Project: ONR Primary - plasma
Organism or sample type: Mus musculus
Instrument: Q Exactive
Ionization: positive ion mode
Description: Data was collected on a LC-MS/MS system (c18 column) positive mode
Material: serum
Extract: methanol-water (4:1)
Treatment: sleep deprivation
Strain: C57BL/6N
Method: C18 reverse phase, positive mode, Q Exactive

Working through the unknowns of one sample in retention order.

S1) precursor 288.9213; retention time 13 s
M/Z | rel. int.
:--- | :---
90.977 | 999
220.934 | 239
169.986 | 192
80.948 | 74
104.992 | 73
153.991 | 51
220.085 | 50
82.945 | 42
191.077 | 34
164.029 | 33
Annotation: Reads as inorganic or metal-containing ion.

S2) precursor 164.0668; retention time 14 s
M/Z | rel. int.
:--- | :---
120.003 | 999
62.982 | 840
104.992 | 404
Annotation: Probably not a sample metabolite as such: magnesium adduct ion, MgC6H10N3O+. This scan alone may not settle the call.

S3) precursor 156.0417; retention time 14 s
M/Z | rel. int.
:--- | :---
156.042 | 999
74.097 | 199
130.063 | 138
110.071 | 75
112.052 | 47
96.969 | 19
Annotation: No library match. Formula: undetermined. Precursor loses CO2 to 112.052.

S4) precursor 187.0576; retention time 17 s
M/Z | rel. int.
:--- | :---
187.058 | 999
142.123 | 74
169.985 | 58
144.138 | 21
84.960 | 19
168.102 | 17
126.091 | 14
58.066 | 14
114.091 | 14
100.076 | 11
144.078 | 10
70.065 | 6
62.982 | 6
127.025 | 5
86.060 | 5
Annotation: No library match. Formula: undetermined.

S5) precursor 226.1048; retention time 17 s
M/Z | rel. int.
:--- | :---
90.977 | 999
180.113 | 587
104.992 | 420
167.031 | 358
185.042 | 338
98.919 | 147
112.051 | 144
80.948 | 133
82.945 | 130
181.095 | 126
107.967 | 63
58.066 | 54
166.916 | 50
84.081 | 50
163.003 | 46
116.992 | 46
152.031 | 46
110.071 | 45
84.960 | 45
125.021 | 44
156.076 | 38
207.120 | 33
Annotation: Ion formula probably C9H17NNaO4+.

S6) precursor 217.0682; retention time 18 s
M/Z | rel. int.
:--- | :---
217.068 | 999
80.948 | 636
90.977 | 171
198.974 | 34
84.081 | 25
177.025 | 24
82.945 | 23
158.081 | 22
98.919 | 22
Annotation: Reads as inorganic or metal-containing ion. This scan alone may not settle the call.

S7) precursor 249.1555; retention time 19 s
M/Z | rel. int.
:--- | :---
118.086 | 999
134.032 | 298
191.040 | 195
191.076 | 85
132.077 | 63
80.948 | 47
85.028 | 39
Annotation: Ion formula probably C9H21N4O4+. Another ion of the same compound would help confirm this.
Fragment ions: m/z 118.086 C5H12NO2+ | m/z 132.077 C4H10N3O2+ | m/z 191.076 C5H11N4O4+

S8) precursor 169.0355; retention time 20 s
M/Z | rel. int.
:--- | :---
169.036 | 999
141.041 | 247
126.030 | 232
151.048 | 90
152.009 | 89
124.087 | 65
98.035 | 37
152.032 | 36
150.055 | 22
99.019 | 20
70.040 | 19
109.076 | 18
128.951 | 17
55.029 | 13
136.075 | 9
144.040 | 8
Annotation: [M+H]+ of C5H4N4O3, probably Uric acid, O=c1[nH]c(=O)c2[nH]c(O)nc2[nH]1. Class: Imidazopyrimidines.
Candidates for C5H4N4O3 [M+H]+, with the chance of each: Uric acid, O=c1[nH]c(=O)c2[nH]c(O)nc2[nH]1, p=0.83 | 2,4-dihydro-1H-pyrazolo[4,3-d]pyrimidine-3,5,7-trione, O=c1[nH]c(=O)c2[nH][nH]c(=O)c2[nH]1, p=0.04 | something else, p=0.13
Fragment ions: m/z 55.029 C2H3N2+ | m/z 98.035 C3H4N3O+ | m/z 99.019 C3H3N2O2+ | m/z 126.030 C4H4N3O2+ | m/z 141.041 C4H5N4O2+ | m/z 169.036 C5H5N4O3+ (precursor)
